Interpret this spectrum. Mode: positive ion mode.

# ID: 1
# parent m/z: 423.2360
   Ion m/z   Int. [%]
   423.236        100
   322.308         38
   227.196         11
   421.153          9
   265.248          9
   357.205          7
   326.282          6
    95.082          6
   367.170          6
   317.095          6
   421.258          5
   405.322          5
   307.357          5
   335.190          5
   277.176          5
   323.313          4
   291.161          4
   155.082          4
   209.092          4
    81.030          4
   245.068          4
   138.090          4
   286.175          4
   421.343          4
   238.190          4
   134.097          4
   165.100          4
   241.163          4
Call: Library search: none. Formula: undetermined. Mass differences fit C4H8 to 367.170, C6H10O4 to 277.176. Observed at 271 s.

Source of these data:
Organism or sample type: Homo sapiens
Mass spectrometer: maXis
Study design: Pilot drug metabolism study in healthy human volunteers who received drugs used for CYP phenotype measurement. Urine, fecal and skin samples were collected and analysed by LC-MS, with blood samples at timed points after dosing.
Clinical group: healthy
Material: skin
Dataset: DrugMetabolism
MassIVE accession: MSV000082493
